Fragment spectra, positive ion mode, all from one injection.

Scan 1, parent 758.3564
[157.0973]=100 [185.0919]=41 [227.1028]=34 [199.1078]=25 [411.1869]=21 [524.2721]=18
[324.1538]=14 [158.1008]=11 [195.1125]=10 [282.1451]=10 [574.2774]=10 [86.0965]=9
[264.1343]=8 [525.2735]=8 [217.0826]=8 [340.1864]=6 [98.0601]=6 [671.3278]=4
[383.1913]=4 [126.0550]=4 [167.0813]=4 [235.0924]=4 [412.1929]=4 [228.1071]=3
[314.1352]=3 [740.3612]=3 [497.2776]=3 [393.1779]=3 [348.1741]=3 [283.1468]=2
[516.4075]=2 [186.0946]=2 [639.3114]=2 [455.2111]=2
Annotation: Fragments with one fitting formula: 157.0973 C7H13N2O2+, 98.0601 C5H8NO+, 86.0965 C5H12N+. Retention time: 1.8 min.

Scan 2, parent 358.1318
[199.1116]=100[C14H15O+] [241.1221]=36 [171.1168]=26[C13H15+] [183.0804]=25[C13H11O+] [201.0907]=20[C13H13O2+] [181.1008]=14[C14H13+]
[129.0697]=14[C10H9+] [155.0854]=11[C12H11+] [223.1116]=9 [86.0965]=8 [195.1165]=7[C15H15+] [259.1325]=4[C16H19O3+ (loss of H5NO3S)]
Annotation: Tentative composition C16H24NO6S+. Retention time: 2.6 min.

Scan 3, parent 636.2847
[636.2861]=100[C27H43N5NaO11+ precursor] [523.2010]=61[C21H32N4NaO10+] [590.2268]=57 [568.2449]=22 [394.1584]=21 [376.1477]=17
[348.1539]=16 [477.1971]=7 [505.1966]=5 [540.2524]=5[C23H39N3NaO10+ (loss of C4H4N2O)] [233.1288]=5[C13H17N2O2+] [330.1096]=4
[436.1545]=4 [435.9298]=4 [125.8977]=3 [96.0854]=3 [332.7932]=3
Annotation: C27H43N5NaO11+; most likely C27H43N5O11 as [M+Na]+. No structure assigned. Likely class: Polypeptides. This ion alone may not settle the call. Retention time: 2.8 min.

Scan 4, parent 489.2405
[136.0756]=100[C8H10NO+] [211.1440]=71[C11H19N2O2+] [183.1491]=67[C10H19N2O+] [233.1285]=59[C13H17N2O2+] [116.0706]=50[C5H10NO2+] [279.1336]=47[C14H19N2O4+]
[261.1231]=39[C14H17N2O3+] [86.0965]=38[C5H12N+] [374.2074]=32[C20H28N3O4+] [104.0528]=31[C4H10NS+] [263.1420]=17 [340.1324]=16[C15H22N3O4S+]
[376.1869]=15[C19H26N3O5+] [181.0973]=15[C9H13N2O2+] [209.0922]=10[C10H13N2O3+] [98.0600]=9[C5H8NO+] [126.0549]=6[C6H8NO2+] [245.0763]=4[C9H13N2O6+]
[217.1368]=4[C10H21N2OS+] [84.0445]=3 [207.1007]=3 [199.1079]=3 [132.1021]=3 [153.1023]=3
[262.1070]=3 [119.0494]=3 [215.1389]=3 [91.0542]=2 [102.0549]=2 [201.1053]=2
Annotation: C21H37N4O7S+; most likely C21H36N4O7S as [M+H]+. No structure assigned. This scan alone may not settle the call. Retention time: 2.3 min.

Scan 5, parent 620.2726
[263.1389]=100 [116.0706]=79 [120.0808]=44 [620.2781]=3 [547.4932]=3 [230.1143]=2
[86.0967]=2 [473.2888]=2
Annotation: Fragments with one fitting formula: 120.0808 C8H10N+, 116.0706 C5H10NO2+. Commonly read as 120.0808 (phenylalanine immonium), though other structures fit. Retention time: 2.0 min.

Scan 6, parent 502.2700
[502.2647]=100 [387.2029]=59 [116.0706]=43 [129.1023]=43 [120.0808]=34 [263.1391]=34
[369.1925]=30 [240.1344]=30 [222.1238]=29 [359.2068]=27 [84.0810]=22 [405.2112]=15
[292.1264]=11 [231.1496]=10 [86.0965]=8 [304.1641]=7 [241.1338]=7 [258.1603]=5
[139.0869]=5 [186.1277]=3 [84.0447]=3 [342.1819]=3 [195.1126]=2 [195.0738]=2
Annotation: Fragments with one fitting formula: 139.0869 C7H11N2O+, 129.1023 C6H13N2O+, 120.0808 C8H10N+, 116.0706 C5H10NO2+, 86.0965 C5H12N+, 84.0810 C5H10N+, 84.0447 C4H6NO+. Commonly read as 120.0808 (phenylalanine immonium), 84.0810 (lysine or pipecolate immonium), though other structures fit. Retention time: 2.2 min.

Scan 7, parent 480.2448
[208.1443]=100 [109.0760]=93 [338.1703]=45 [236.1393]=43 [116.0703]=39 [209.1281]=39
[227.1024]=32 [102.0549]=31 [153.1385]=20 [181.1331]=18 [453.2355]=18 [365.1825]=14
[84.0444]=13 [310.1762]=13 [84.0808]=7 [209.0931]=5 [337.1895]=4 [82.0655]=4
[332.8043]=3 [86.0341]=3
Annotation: Mass differences fit HCN to 453.2355. Fragments with one fitting formula: 153.1385 C9H17N2+, 116.0703 C5H10NO2+, 109.0760 C6H9N2+, 102.0549 C4H8NO2+, 84.0808 C5H10N+, 84.0444 C4H6NO+. Retention time: 2.8 min.

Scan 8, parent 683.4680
[229.1547]=100[C11H21N2O3+] [342.2389]=89[C17H32N3O4+] [211.1441]=19[C11H19N2O2+] [183.1490]=16[C10H19N2O+] [86.0965]=9[C5H12N+]
Annotation: Tentative composition C34H63N6O8+. Retention time: 2.3 min.

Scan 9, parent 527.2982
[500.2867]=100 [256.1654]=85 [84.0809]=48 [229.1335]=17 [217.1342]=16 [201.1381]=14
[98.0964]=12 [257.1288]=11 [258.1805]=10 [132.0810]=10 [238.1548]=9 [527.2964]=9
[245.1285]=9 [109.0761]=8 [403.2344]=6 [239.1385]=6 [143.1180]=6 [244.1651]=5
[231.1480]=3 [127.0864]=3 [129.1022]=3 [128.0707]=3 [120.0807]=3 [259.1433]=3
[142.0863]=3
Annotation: Mass differences fit HCN to 500.2867. Fragments with one fitting formula: 143.1180 C7H15N2O+, 132.0810 C9H10N+, 109.0761 C6H9N2+, 98.0964 C6H12N+, 84.0809 C5H10N+. Commonly read as 84.0809 (lysine or pipecolate immonium), though other structures fit. Candidate ion formulas, none certain: C27H39N6O5+ (score 0.08, explains 100%). Retention time: 2.7 min.

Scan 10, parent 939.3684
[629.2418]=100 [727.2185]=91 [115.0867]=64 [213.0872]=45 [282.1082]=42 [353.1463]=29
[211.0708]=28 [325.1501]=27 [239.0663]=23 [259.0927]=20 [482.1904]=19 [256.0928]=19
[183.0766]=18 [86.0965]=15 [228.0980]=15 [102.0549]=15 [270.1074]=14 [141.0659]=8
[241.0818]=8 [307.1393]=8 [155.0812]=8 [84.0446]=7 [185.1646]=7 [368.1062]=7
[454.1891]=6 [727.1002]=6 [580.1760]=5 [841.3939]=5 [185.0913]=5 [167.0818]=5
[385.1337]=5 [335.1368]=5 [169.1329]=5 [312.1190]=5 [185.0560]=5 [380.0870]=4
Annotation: Fragments with one fitting formula: 167.0818 C8H11N2O2+, 141.0659 C6H9N2O2+, 115.0867 C5H11N2O+, 102.0549 C4H8NO2+, 86.0965 C5H12N+, 84.0446 C4H6NO+. Commonly read as 86.0965 (leucine or isoleucine immonium), though other structures fit. Retention time: 1.7 min.

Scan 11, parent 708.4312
[213.1240]=100[C10H17N2O3+] [496.3136]=73[C24H42N5O6+] [298.1761]=59[C14H24N3O4+] [397.2437]=59 [197.1273]=41[C8H15N5O+•] [169.1336]=34[C9H17N2O+]
[199.1078]=29[C9H15N2O3+] [296.1963]=22[C15H26N3O3+] [478.3072]=15 [312.1905]=8 [171.1138]=8[C8H15N2O2+] [236.1403]=8[C12H18N3O2+]
[280.1645]=7 [338.4088]=7 [201.1249]=6 [649.2423]=6 [379.2345]=6 [387.3039]=6[C29H39+]
[535.2918]=6[C29H43O9+] [647.0474]=5 [319.0131]=5 [280.0548]=5 [315.7205]=5 [306.9420]=5
[171.1489]=5[C9H19N2O+] [156.0082]=5 [146.0952]=5
Annotation: Likely CC(C)C(NC(=O)C(NC(=O)C1CCCN1C(=O)C(N)C(C)O)C(C)C)C(=O)NC(C(=O)N1CCCC1C(=O)N1CCCC1C(=O)O)C(C)C or a close isomer (C34H57N7O9, [M+H]+). Likely class: Polypeptides. Retention time: 2.3 min.
Possible structures for C34H57N7O9 [M+H]+ (probability): CC(C)C(NC(=O)C(NC(=O)C1CCCN1C(=O)C(N)C(C)O)C(C)C)C(=O)NC(C(=O)N1CCCC1C(=O)N1CCCC1C(=O)O)C(C)C: 0.76; not listed: 0.24

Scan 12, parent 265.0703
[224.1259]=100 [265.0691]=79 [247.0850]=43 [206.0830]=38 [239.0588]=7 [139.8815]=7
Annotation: The ion is C12H10N4NaO2+. This ion alone may not settle the call. Retention time: 2.7 min.

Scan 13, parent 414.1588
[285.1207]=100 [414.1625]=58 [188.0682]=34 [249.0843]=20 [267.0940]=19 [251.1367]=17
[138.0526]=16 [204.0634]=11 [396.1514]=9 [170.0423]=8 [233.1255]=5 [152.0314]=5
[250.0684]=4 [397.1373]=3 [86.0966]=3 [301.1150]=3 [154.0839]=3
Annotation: No confident match or formula. Retention time: 2.0 min.

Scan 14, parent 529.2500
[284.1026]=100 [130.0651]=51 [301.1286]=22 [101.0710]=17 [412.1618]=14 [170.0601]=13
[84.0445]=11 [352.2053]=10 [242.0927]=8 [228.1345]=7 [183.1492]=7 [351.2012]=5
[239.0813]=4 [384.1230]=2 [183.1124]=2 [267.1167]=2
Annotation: Fragments with one fitting formula: 130.0651 C9H8N+, 101.0710 C4H9N2O+, 84.0445 C4H6NO+. Commonly read as 130.0651 (indole methylene), though other structures fit. Candidate ion formulas, none certain: C23H37N4O10+ (score 0.14, explains 90%). Retention time: 2.4 min.

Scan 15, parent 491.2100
[229.1548]=100[C11H21N2O3+] [182.0449]=34[C8H8NO4+] [263.0693]=11 [166.0533]=11[C11H6N2+•] [171.0765]=9[C7H11N2O3+] [86.0965]=9[C5H12N+]
[183.1490]=8[C10H19N2O+] [235.0750]=6[C16H11O2+] [246.0432]=4 [247.1288]=4 [102.0551]=4 [84.0448]=3
[201.1224]=2 [199.0705]=2 [130.0508]=2 [147.0768]=2 [167.0823]=2
Annotation: Tentative composition C21H32N4NaO8+. This ion alone may not settle the call. Retention time: 1.6 min.

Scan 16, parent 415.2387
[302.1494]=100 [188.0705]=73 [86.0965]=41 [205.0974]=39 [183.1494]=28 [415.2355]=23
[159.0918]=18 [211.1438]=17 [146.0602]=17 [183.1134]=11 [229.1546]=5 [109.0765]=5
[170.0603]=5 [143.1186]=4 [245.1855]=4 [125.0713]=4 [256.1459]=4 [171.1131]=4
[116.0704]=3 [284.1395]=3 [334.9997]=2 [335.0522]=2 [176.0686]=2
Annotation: Fragments with one fitting formula: 159.0918 C10H11N2+, 86.0965 C5H12N+. Commonly read as 159.0918 (tryptophan immonium), 86.0965 (leucine or isoleucine immonium), though other structures fit. Retention time: 2.7 min.

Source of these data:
Listed for the study as a whole: Pseudomonas, Bacillus
Mass spectrometer: Q Exactive
Medium: LB
Time: 96 hours
Title: Pseud Bac timecourse
